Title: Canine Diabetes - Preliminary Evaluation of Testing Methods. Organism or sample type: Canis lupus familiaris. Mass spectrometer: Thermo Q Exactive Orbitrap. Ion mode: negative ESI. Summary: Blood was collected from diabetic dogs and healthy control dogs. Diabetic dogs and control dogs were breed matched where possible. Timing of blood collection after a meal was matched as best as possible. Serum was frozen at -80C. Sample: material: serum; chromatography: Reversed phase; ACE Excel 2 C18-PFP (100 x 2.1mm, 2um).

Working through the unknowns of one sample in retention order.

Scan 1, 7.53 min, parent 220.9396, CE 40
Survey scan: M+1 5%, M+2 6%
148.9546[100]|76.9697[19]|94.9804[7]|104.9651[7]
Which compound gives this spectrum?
Likely inorganic or metal-containing ion.

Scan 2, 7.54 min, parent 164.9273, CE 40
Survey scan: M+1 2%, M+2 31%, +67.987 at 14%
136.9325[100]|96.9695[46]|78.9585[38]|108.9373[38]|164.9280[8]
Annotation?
Likely inorganic or metal-containing ion.

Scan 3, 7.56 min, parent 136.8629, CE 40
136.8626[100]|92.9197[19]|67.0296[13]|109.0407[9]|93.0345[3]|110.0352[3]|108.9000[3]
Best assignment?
Likely inorganic or metal-containing ion. The spectrum may be mixed.

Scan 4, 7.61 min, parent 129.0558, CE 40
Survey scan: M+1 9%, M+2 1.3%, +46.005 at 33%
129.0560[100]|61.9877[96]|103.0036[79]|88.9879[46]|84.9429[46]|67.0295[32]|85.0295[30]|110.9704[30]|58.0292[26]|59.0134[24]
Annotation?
Composition C6H9O3-; not identified further. A better scan would help confirm this. Some main peaks are unassigned, so the spectrum may be mixed.

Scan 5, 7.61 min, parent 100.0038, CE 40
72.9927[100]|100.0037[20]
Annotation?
Ion C3H2NO3-, likely [M-H]- of C3H3NO3; structure open. A better scan would help confirm this.
Fragment ions: 100.0037 = C3H2NO3- precursor; 72.9927 = C2HO3- (HCN lost)
Chance of each structure for C3H3NO3 [M-H]-: 0.08 4-hydroxy-2H-1,2-oxazol-5-one, O=c1o[nH]cc1O; 0.05 2-cyano-2-hydroxyacetic acid, N#CC(O)C(=O)O (in silico); 0.03 1,3-oxazole-4,5-diol, Oc1ncoc1O; 0.84 not listed

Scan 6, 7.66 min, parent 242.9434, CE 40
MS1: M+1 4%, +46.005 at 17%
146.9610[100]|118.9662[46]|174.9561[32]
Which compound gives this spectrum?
Likely inorganic or metal-containing ion.

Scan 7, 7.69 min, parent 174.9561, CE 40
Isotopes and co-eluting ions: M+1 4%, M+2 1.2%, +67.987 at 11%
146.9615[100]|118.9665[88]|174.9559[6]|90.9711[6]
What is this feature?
Reads as calcium adduct ion (CaC3H3O6-).

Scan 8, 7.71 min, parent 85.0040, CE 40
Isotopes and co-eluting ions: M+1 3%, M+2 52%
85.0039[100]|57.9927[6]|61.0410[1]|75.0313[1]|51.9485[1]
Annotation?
Ion C2HN2O2-, likely [M-H]- of C2H2N2O2; structure open. A better scan would help confirm this.
Fragment ions: 85.0039 = C2HN2O2- precursor; 57.9927 = CNO2- (HCN lost)

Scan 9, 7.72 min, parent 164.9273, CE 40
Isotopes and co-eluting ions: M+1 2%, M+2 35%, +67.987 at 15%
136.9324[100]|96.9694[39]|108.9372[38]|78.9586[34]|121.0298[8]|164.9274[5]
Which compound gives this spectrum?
Likely inorganic or metal-containing ion.

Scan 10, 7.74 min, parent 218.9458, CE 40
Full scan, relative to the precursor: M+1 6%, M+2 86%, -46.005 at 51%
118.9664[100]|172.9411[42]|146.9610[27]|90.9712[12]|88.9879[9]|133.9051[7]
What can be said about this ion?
Likely inorganic or metal-containing ion.

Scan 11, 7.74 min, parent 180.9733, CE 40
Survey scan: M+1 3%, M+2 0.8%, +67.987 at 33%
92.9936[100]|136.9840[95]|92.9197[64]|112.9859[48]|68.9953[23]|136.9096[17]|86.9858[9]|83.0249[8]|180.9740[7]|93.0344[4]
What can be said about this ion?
Likely inorganic or metal-containing ion.

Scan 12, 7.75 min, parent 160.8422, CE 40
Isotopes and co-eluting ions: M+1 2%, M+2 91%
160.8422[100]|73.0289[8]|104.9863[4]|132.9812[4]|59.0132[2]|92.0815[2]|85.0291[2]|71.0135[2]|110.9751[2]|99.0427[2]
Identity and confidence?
No confident formula. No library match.

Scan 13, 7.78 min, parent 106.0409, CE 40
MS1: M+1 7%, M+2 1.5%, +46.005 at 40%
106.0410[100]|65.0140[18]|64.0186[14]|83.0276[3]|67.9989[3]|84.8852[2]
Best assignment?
Ion C5H4N3-, likely [M-H]- of C5H5N3; structure open. A better scan would help confirm this.
Fragment ions: 106.0410 = C5H4N3- precursor; 65.0140 = C3HN2- (C2H3N lost); 64.0186 = C4H2N- (CH2N2 lost)

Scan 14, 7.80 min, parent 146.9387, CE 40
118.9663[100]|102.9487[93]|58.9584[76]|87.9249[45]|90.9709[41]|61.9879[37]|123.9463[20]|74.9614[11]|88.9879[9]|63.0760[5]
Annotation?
Likely inorganic or metal-containing ion. The spectrum may be mixed.

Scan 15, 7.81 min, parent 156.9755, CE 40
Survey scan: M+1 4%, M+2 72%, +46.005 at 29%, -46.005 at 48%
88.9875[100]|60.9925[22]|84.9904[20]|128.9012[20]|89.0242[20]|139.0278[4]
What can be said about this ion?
Reads as magnesium adduct ion (MgC5H2O3Na-).

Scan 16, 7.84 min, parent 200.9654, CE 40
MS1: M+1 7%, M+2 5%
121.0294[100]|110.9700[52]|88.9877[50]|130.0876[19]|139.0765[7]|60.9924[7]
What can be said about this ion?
Likely inorganic or metal-containing ion. A better scan would help confirm this.

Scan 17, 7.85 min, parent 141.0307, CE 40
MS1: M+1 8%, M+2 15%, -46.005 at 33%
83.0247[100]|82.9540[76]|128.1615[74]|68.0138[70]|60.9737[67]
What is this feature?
Composition C5H5N2O3-; not identified further. Some main peaks are unassigned, so the spectrum may be mixed.

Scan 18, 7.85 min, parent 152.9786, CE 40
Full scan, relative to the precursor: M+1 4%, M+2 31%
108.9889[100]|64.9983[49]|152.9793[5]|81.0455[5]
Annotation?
Likely inorganic or metal-containing ion. A better scan would help confirm this.

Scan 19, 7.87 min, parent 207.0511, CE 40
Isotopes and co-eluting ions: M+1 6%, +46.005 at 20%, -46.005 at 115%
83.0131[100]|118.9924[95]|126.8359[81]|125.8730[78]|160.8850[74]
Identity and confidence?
Composition C7H11O7-; not identified further. Some main peaks are unassigned, so the spectrum may be mixed.

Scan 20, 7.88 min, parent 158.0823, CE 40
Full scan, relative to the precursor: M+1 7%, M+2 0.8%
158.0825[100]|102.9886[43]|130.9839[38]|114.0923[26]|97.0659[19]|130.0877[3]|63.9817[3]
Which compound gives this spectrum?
Ion C7H12NO3-, likely [M-H]- of C7H13NO3; structure open.

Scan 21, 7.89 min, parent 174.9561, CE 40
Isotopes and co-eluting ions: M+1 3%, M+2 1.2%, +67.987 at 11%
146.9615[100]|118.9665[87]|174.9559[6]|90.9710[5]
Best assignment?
Reads as calcium adduct ion (CaC3H3O6-).

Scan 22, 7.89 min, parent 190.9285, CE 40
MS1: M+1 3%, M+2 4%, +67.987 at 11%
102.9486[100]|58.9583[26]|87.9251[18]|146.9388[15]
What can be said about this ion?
Likely inorganic or metal-containing ion.

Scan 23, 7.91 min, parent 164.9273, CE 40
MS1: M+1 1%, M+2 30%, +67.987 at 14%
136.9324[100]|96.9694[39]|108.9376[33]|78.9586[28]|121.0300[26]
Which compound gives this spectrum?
Likely inorganic or metal-containing ion.

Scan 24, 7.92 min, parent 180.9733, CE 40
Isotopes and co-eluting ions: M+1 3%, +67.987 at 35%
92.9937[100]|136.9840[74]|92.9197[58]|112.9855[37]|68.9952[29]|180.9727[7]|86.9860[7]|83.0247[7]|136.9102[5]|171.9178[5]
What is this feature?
Likely inorganic or metal-containing ion.

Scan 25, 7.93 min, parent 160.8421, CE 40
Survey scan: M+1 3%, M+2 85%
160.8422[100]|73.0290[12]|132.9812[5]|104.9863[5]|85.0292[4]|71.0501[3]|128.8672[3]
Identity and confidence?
Likely inorganic or metal-containing ion.

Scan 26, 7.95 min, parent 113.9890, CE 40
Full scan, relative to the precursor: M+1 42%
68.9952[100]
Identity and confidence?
Likely Trifluoroacetic acid, O=C(O)C(F)(F)F (C2HF3O2, [M-H]-). Class: Carboxylic acids and derivatives. What was isolated is the M+1 isotope of that ion.

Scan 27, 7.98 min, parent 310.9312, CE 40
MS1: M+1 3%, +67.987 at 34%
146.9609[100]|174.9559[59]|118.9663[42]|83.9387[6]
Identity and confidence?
Likely inorganic or metal-containing ion. A better scan would help confirm this.

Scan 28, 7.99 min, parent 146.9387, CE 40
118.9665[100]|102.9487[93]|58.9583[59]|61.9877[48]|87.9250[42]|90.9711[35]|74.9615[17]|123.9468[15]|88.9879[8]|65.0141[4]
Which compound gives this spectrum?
Likely inorganic or metal-containing ion. The spectrum may be mixed.

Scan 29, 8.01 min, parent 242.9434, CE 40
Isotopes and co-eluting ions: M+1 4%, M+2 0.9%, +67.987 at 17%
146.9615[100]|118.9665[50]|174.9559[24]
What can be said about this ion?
Likely inorganic or metal-containing ion.

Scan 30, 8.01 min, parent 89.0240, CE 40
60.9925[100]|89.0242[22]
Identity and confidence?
[M-H]- of C3H6O3; a weak lead is Dihydroxyacetone, O=C(CO)CO or something close to it. A better scan would help confirm this. The spectrum may be mixed.
Fragment ions: 89.0242 = C3H5O3- precursor; 60.9925 = CHO3- (C2H4 lost)
Chance of each structure for C3H6O3 [M-H]-: 0.48 Dihydroxyacetone, O=C(CO)CO; 0.13 Lactic acid, CC(O)C(=O)O; 0.06 3-hydroxypropionic acid, O=C(O)CCO; 0.33 not listed

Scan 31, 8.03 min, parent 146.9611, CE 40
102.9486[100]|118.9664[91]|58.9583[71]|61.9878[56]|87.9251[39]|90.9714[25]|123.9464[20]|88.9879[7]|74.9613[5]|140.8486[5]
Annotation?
Likely inorganic or metal-containing ion. The spectrum may be mixed.

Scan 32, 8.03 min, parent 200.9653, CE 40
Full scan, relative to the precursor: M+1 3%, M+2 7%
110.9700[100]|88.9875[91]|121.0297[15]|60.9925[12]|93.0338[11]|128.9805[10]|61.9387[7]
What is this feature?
Likely inorganic or metal-containing ion.

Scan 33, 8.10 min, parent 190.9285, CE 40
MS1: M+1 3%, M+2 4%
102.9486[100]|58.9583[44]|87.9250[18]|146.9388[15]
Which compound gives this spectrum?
Likely inorganic or metal-containing ion.

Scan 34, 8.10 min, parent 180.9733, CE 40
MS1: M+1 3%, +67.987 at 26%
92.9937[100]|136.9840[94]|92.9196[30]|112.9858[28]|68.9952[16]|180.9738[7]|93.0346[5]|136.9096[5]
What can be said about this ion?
Likely inorganic or metal-containing ion.
